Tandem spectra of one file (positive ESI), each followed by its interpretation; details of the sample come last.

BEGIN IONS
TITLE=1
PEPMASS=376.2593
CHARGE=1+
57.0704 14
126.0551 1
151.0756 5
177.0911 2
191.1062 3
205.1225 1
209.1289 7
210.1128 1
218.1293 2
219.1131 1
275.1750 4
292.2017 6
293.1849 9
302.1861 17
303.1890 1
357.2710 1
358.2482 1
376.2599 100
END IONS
Likely CC(C)(C)C(=O)Nc1cc(NC(=O)C(C)(C)C)cc(NC(=O)C(C)(C)C)c1 (C21H33N3O3, [M+H]+). Retention 318 s.
Peak assignments: 57.0704: C4H9+; 126.0551: C6H8NO2+; 151.0756: C9H11O2+; 177.0911: C11H13O2+ loss of C10H21N3O; 191.1062: C12H15O2+ loss of C9H19N3O; 205.1225: C13H17O2+ loss of C8H17N3O; 209.1289: C11H17N2O2+ loss of C10H17NO; 210.1128: C11H16NO3+ loss of C10H18N2; 218.1293: C12H16N3O+ loss of C9H18O2; 219.1131: C12H15N2O2+ loss of C9H19NO; 275.1750: C16H23N2O2+ loss of C5H11NO; 292.2017: C16H26N3O2+ loss of C5H8O; 302.1861: C17H24N3O2+ loss of C4H10O; 358.2482: C21H32N3O2+ loss of H2O; 376.2599: C21H34N3O3+ precursor
Possible structures for C21H33N3O3 [M+H]+ (probability): CC(C)(C)C(=O)Nc1cc(NC(=O)C(C)(C)C)cc(NC(=O)C(C)(C)C)c1 (73%); something else (27%)

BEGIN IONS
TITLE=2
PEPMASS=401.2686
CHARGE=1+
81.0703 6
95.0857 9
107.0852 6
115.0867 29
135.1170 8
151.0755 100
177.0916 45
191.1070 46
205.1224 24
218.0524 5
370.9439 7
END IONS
Likely formula C25H36O4 ([M+H]+, ion C25H37O4+). Class: Prenol lipids. A better scan would help confirm this. Retention 337 s.
Peak assignments: 81.0703: C6H9+; 95.0857: C7H11+; 107.0852: C8H11+; 135.1170: C10H15+; 151.0755: C9H11O2+; 177.0916: C11H13O2+; 191.1070: C12H15O2+; 205.1224: C13H17O2+ loss of C12H20O2
Possible structures for C25H36O4 [M+H]+ (probability): 11'-carboxy-gamma-tocotrienol, CC(=CCCC1(C)CCc2cc(O)c(C)c(C)c2O1)CCC=C(C)CCC(=O)O (46%); something else (54%)

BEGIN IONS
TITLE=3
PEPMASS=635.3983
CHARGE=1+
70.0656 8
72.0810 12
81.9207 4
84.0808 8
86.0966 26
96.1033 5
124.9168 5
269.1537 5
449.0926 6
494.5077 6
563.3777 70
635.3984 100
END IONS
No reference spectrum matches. No formula scored well. By mass alone: 86.0966 C5H12N+, 84.0808 C5H10N+, 72.0810 C4H10N+, 70.0656 C4H8N+. Often a marker: 86.0966 (leucine or isoleucine immonium); isomers are possible. Retention 315 s.

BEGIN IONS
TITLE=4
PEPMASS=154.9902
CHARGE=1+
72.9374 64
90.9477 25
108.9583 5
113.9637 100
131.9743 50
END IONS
Likely inorganic or metal-containing ion. Retention 327 s.

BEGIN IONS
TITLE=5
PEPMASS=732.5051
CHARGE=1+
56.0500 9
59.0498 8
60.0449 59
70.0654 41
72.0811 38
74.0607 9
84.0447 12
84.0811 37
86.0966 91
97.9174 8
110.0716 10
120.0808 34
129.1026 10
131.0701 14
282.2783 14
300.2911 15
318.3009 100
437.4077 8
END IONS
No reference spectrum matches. No formula scored well. By mass alone: 131.0701 C6H11O3+, 120.0808 C8H10N+, 110.0716 C5H8N3+, 86.0966 C5H12N+, 84.0811 C5H10N+, 84.0447 C4H6NO+, 74.0607 C3H8NO+, 72.0811 C4H10N+, 70.0654 C4H8N+, 60.0449 C2H6NO+, 59.0498 C3H7O+, 56.0500 C3H6N+. Often a marker: 120.0808 (phenylalanine immonium), 86.0966 (leucine or isoleucine immonium), 84.0811 (lysine or pipecolate immonium); isomers are possible. Retention 335 s.

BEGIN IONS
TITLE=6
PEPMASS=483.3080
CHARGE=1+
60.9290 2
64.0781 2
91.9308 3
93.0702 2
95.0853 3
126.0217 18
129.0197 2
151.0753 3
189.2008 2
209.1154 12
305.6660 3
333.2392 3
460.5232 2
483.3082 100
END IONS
Tentative composition C28H44NaO5+. A better scan would help confirm this. Retention 326 s.

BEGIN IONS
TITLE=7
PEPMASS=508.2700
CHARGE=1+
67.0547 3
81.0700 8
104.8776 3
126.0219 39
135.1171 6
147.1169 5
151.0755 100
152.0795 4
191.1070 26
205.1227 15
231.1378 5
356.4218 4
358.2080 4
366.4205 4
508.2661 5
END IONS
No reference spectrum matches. No formula scored well. By mass alone: 135.1171 C10H15+, 81.0700 C6H9+. Retention 337 s.

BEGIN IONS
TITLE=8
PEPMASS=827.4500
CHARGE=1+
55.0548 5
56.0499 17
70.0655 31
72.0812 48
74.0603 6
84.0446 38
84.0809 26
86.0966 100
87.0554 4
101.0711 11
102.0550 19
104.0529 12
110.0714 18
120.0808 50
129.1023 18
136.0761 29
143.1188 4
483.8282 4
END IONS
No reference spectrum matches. No formula scored well. By mass alone: 136.0761 C8H10NO+, 120.0808 C8H10N+, 110.0714 C5H8N3+, 102.0550 C4H8NO2+, 101.0711 C4H9N2O+, 86.0966 C5H12N+, 84.0809 C5H10N+, 84.0446 C4H6NO+, 74.0603 C3H8NO+, 72.0812 C4H10N+, 70.0655 C4H8N+, 56.0499 C3H6N+. Often a marker: 136.0761 (tyrosine immonium), 120.0808 (phenylalanine immonium), 110.0714 (histidine immonium); isomers are possible. Retention 320 s.

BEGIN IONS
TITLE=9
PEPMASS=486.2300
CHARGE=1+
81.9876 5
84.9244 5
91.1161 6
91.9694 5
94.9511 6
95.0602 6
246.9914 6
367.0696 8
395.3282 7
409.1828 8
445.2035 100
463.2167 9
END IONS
Tentative composition C30H33ClN3O+. This ion alone may not settle the call. Retention 323 s.
Peak assignments: 95.0602: C5H7N2+; 445.2035: C28H30ClN2O+ loss of C2H3N

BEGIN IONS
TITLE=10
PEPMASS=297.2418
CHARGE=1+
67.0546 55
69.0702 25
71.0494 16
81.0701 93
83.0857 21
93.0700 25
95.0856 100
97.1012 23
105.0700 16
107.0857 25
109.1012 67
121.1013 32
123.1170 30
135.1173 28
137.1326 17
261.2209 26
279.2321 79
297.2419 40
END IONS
Tentatively the lipid FA 18:1;O2 (C18H34O4, [M+H-H2O]+). Retention 318 s.
Peak assignments: 67.0546: C5H7+; 69.0702: C5H9+; 71.0494: C4H7O+; 81.0701: C6H9+; 83.0857: C6H11+; 93.0700: C7H9+; 95.0856: C7H11+; 97.1012: C7H13+; 105.0700: C8H9+ loss of C10H24O3; 107.0857: C8H11+ loss of C10H22O3; 109.1012: C8H13+ loss of C10H20O3; 121.1013: C9H13+ loss of C9H20O3; 123.1170: C9H15+ loss of C9H18O3; 135.1173: C10H15+ loss of C8H18O3; 137.1326: C10H17+ loss of C8H16O3; 261.2209: C18H29O+ loss of 2 H2O; 279.2321: C18H31O2+ loss of H2O; 297.2419: C18H33O3+ precursor

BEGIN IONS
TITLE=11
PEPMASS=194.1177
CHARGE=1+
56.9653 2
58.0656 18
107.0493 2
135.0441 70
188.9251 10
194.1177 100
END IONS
[M]+ of C11H16NO2; best candidate, uncertain: (4-carboxyphenyl)methyl-trimethylazanium, C[N+](C)(C)Cc1ccc(C(=O)O)cc1. Retention 321 s.
Peak assignments: 58.0656: C3H8N+ loss of C8H8O2; 135.0441: C8H7O2+ loss of C3H9N; 194.1177: C11H16NO2+ precursor
Possible structures for C11H16NO2 [M]+ (probability): (4-carboxyphenyl)methyl-trimethylazanium, C[N+](C)(C)Cc1ccc(C(=O)O)cc1 (57%); (3-carboxyphenyl)methyl-trimethylazanium, C[N+](C)(C)Cc1cccc(C(=O)O)c1 (6%); something else (37%)

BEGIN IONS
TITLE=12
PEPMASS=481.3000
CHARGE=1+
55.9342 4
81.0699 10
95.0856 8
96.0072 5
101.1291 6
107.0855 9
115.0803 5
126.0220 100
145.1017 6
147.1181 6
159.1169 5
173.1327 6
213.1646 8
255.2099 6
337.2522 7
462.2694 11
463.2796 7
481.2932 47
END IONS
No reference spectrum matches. No formula scored well. By mass alone: 173.1327 C13H17+, 159.1169 C12H15+, 145.1017 C11H13+, 107.0855 C8H11+, 95.0856 C7H11+, 81.0699 C6H9+. Retention 321 s.

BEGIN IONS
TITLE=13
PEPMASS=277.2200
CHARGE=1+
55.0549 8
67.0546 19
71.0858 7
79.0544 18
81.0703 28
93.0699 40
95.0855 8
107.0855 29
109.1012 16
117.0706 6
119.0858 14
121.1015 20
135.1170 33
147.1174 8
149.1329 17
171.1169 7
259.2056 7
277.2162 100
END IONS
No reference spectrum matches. Candidate ion formulas, none certain: C15H33O2S+ 0.17. By mass alone: 71.0858 C5H11+, 67.0546 C5H7+, 55.0549 C4H7+. Retention 335 s.

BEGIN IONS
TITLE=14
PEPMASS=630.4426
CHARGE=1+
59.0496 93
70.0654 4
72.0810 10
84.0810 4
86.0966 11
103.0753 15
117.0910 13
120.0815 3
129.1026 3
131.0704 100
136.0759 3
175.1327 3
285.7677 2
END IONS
Tentative composition C30H64NO12+. Retention 317 s.
Peak assignments: 59.0496: C3H7O+; 103.0753: C5H11O2+; 117.0910: C6H13O2+; 131.0704: C6H11O3+
Possible structures for C30H60O12 [M+NH4]+ (probability): CC(O)COC(C)COC(C)COC(C)COC(C)COC(C)COC(C)COC(C)COC(C)COC(C)C(=O)O (in silico) (7%); CC(O)COC(C)COC(C)COC(C)COC(C)COC(C)COC(C)COC(C)COC(C)COCCC(=O)O (4%); something else (89%)

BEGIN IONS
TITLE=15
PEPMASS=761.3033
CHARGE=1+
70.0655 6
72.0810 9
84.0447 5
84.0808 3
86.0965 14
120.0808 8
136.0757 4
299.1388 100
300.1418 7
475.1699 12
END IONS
Tentative composition C39H45N4O12+. Retention 322 s.
Peak assignments: 70.0655: C4H8N+; 72.0810: C4H10N+; 84.0447: C4H6NO+; 86.0965: C5H12N+; 120.0808: C8H10N+; 136.0757: C8H10NO+; 299.1388: C17H19N2O3+; 475.1699: C23H27N2O9+
Possible structures for C39H44N4O12 [M+H]+ (probability): Bilirubin glucuronide, C=CC1=C(C)C(=Cc2[nH]c(Cc3[nH]c(C=C4NC(=O)C(C)=C4C=C)c(C)c3CCC(=O)O)c(CCC(=O)OC3OC(C(=O)O)C(O)C(O)C3O)c2C)NC1=O (30%); mono(glucosyluronic acid)bilirubin, C=CC1=C(C)C(=Cc2[nH]c(Cc3[nH]c(C=C4NC(=O)C(C)=C4C=C)c(C)c3CCC(=O)OC3OC(C(=O)O)C(O)C(O)C3O)c(CCC(=O)O)c2C)NC1=O (15%); something else (55%)

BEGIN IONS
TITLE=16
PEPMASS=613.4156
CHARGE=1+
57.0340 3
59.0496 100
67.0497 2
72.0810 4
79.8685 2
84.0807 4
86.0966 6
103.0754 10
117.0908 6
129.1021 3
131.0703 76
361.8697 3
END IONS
Tentative composition C30H61O12+. This ion alone may not settle the call. Retention 315 s.
Peak assignments: 59.0496: C3H7O+; 103.0754: C5H11O2+; 117.0908: C6H13O2+; 131.0703: C6H11O3+

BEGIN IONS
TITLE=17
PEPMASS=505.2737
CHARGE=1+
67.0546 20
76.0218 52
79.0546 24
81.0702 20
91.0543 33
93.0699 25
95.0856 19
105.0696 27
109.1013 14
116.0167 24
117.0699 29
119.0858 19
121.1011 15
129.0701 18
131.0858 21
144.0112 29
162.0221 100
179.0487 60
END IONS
Tentative composition C27H41N2O5S+. Retention 324 s.
Peak assignments: 67.0546: C5H7+; 76.0218: C2H6NS+; 79.0546: C6H7+; 81.0702: C6H9+; 91.0543: C7H7+; 93.0699: C7H9+; 95.0856: C7H11+; 105.0696: C8H9+; 109.1013: C8H13+; 116.0167: C4H6NOS+; 117.0699: C9H9+; 119.0858: C9H11+; 121.1011: C9H13+; 129.0701: C10H9+; 131.0858: C10H11+; 144.0112: C5H6NO2S+; 162.0221: C5H8NO3S+

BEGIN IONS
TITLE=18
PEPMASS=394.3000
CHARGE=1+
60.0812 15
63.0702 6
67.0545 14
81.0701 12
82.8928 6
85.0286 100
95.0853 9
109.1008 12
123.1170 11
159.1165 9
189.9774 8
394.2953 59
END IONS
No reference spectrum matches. No formula scored well. By mass alone: 159.1165 C12H15+, 123.1170 C9H15+, 109.1008 C8H13+, 95.0853 C7H11+, 85.0286 C4H5O2+, 81.0701 C6H9+, 67.0545 C5H7+, 60.0812 C3H10N+. Often a marker: 85.0286 (the acylcarnitine marker); isomers are possible. Retention 327 s.

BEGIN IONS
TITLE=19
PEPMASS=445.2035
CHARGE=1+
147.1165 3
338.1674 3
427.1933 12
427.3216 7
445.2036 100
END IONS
[M+H]+ of C28H29ClN2O; best candidate, uncertain: N#CC(CCCN1CCC(O)(c2ccc(Cl)cc2)CC1)(c1ccccc1)c1ccccc1. Retention 320 s.
Peak assignments: 147.1165: C11H15+; 338.1674: C22H25ClN+ loss of C6H5NO; 427.1933: C28H28ClN2+ loss of H2O; 445.2036: C28H30ClN2O+ precursor
Possible structures for C28H29ClN2O [M+H]+ (probability): N#CC(CCCN1CCC(O)(c2ccc(Cl)cc2)CC1)(c1ccccc1)c1ccccc1 (52%); something else (48%)

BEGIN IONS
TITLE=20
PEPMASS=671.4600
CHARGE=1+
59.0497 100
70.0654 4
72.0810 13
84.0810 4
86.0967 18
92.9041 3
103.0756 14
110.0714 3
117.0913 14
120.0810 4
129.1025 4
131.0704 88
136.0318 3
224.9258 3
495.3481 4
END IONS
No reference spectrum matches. Candidate ion formulas, none certain: C32H68N2O10P+ 0.36. By mass alone: 131.0704 C6H11O3+, 117.0913 C6H13O2+, 103.0756 C5H11O2+, 86.0967 C5H12N+, 72.0810 C4H10N+, 59.0497 C3H7O+. Often a marker: 86.0967 (leucine or isoleucine immonium); isomers are possible. Retention 333 s.

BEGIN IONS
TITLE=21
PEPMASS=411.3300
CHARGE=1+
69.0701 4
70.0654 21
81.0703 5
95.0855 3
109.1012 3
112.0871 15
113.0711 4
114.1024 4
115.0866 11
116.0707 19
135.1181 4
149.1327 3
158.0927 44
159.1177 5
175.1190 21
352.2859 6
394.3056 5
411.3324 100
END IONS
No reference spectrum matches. No formula scored well. By mass alone: 158.0927 C6H12N3O2+, 149.1327 C11H17+, 116.0707 C5H10NO2+, 115.0866 C5H11N2O+, 114.1024 C5H12N3+, 113.0711 C5H9N2O+, 112.0871 C5H10N3+, 109.1012 C8H13+, 95.0855 C7H11+, 81.0703 C6H9+, 70.0654 C4H8N+, 69.0701 C5H9+. Often a marker: 70.0654 (proline immonium); isomers are possible. Retention 334 s.

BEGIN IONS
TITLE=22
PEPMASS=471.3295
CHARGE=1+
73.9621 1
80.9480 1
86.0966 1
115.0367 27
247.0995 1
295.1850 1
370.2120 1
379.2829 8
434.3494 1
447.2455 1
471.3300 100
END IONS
Likely formula C24H48O7 ([M+Na]+, ion C24H48NaO7+). A better scan would help confirm this. Retention 320 s.
Peak assignments: 115.0367: C3H8NaO3+; 379.2829: C21H40NaO4+ loss of C3H8O3; 471.3300: C24H48NaO7+ precursor

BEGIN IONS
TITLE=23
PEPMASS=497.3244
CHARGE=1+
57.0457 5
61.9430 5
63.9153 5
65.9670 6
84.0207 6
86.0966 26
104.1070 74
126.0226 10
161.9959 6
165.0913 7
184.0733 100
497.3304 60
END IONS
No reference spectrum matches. No formula scored well. By mass alone: 104.1070 C5H14NO+, 86.0966 C5H12N+. Often a marker: 104.1070 (choline); isomers are possible. Retention 321 s.

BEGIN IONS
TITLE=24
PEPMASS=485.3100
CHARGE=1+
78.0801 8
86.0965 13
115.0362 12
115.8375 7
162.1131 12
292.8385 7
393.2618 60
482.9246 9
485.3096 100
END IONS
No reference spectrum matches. No formula scored well. By mass alone: 162.1131 C7H16NO3+, 86.0965 C5H12N+. Often a marker: 86.0965 (leucine or isoleucine immonium); isomers are possible. Retention 315 s.

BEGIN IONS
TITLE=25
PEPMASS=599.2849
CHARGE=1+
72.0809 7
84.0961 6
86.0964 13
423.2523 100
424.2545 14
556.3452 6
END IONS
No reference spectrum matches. No formula scored well. Neutral losses: C6H8O6 to 423.2523. By mass alone: 86.0964 C5H12N+, 72.0809 C4H10N+. Retention 336 s.

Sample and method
Organism: Mus musculus
Acquired on: Q Exactive
Method: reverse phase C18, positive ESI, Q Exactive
Extract: methanol-water (1:1)
Dataset: ABX 3D Mouse Plates 1-16
Accession: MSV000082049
